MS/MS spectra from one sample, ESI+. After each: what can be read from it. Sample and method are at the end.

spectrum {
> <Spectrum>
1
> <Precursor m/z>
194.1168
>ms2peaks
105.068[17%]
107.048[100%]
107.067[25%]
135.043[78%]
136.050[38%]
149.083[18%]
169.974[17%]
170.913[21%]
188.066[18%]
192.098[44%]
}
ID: Likely formula C11H15NO2 ([M+H]+, ion C11H16NO2+). Some main peaks are unassigned, so the spectrum may be mixed. Retention time: 132 s.

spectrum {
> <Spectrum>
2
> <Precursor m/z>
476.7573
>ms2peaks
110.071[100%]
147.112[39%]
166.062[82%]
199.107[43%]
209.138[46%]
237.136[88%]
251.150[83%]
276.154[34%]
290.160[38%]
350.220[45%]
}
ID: Low-mass fragments fit 147.112 C6H15N2O2+, 110.071 C5H8N3+. Possible markers: 110.071 (histidine immonium). Retention time: 137 s.

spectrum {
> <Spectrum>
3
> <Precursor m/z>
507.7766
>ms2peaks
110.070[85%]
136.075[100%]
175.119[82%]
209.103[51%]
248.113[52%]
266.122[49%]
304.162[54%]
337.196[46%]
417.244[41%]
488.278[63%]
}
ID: Low-mass fragments fit 110.070 C5H8N3+. Possible markers: 110.070 (histidine immonium). Retention time: 146 s.

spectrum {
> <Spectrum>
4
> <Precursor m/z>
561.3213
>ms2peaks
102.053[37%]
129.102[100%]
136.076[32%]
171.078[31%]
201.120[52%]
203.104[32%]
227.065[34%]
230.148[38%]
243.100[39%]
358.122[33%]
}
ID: Low-mass fragments fit 136.076 C8H10NO+, 129.102 C6H13N2O+. Possible markers: 136.076 (tyrosine immonium). Retention time: 153 s.

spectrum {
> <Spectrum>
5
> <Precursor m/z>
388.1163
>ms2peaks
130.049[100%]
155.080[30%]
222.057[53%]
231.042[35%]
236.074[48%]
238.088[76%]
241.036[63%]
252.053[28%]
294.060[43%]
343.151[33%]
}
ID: Low-mass fragments fit 130.049 C5H8NO3+. Candidate ion formulas, none certain: C15H22N3O7S+, score 0.14. Retention time: 158 s.

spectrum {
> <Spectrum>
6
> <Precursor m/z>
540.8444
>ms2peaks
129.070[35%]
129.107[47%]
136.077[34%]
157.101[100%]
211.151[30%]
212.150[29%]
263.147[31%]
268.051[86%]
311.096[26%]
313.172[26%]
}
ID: Low-mass fragments fit 157.101 C12H13+, 129.070 C10H9+. Retention time: 161 s.

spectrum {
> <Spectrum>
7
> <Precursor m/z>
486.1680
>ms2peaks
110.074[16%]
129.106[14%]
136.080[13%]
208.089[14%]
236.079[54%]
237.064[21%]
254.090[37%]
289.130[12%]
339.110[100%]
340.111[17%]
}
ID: Unassigned. Retention time: 161 s.

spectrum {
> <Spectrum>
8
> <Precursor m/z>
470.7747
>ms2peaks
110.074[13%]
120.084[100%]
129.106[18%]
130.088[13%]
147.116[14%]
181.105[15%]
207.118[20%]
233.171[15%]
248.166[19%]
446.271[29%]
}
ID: Low-mass fragments fit 147.116 C11H15+. Retention time: 163 s.

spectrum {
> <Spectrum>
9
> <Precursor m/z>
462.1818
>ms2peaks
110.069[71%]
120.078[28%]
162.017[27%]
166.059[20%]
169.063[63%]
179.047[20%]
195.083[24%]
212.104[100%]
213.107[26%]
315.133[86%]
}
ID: Not annotated. Retention time: 167 s.

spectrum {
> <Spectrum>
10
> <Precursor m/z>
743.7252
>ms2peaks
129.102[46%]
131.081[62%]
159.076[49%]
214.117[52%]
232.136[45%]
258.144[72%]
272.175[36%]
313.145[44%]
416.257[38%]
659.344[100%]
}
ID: Low-mass fragments fit 159.076 C6H11N2O3+, 131.081 C5H11N2O2+, 129.102 C6H13N2O+. Retention time: 171 s.

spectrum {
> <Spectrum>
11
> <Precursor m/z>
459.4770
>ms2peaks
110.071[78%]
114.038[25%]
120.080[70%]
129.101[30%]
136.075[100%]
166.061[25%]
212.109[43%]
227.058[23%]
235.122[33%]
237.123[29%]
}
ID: Low-mass fragments fit 120.080 C8H10N+, 110.071 C5H8N3+. Possible markers: 120.080 (phenylalanine immonium), 110.071 (histidine immonium). Retention time: 171 s.

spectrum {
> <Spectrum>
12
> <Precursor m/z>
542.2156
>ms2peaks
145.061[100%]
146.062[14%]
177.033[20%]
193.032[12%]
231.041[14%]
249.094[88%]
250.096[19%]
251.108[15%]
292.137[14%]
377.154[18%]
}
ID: Candidate ion formulas, none certain: C24H36N3O9S+, score 0.19. Retention time: 175 s.

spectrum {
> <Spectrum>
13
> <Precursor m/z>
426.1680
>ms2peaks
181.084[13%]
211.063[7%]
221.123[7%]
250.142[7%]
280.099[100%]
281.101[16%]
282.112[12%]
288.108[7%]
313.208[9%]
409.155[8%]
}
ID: Candidate ion formulas, none certain: C19H28N3O6S+, score 0.11. Retention time: 193 s.

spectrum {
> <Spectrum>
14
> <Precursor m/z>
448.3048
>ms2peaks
157.101[35%] "C12H13+"
185.133[38%] "C14H17+"
199.150[51%]
209.131[38%] "C16H17+"
213.163[53%] "C16H21+"
227.141[49%]
227.179[57%] "C17H23+"
319.238[49%]
337.252[100%] "C24H33O+"
412.284[85%] "C26H38NO3+ (loss of 2 H2O)"
}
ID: [M+H-H2O]+ of C26H43NO6, probably glycocholic acid, CC(CCC(=O)NCC(=O)O)C1CCC2C3C(O)CC4CC(O)CCC4(C)C3CC(O)C12C. Confidence 0.81. Retention time: 209 s.
Chance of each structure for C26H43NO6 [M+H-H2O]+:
  glycocholic acid, CC(CCC(=O)NCC(=O)O)C1CCC2C3C(O)CC4CC(O)CCC4(C)C3CC(O)C12C 0.81
  CC(CCC(=O)NCC(=O)O)C1CCC2C3(O)CCC4CC(O)CCC4(C)C3CC(O)C12C 0.03
  not listed 0.16

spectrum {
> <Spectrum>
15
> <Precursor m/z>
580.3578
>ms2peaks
125.000[5%] "C2H6O4P+"
133.061[9%]
155.010[29%] "C3H8O5P+"
184.073[100%]
185.073[12%]
339.287[4%] "C21H39O3+"
341.306[5%] "C21H41O3+"
419.310[6%]
439.302[10%] "C25H43O6+"
580.357[8%] "C28H55NO9P+ precursor"
}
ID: Probably PC 20:1;O, C28H54NO9P, as [M+H]+. Confidence 0.76. Retention time: 386 s.

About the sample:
Sample origin: Homo sapiens
Acquired on: maXis
Method: organic extract, maXis
Material: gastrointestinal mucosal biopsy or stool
Title: Human dataset
Tags: Human, Gastrointestinal tract
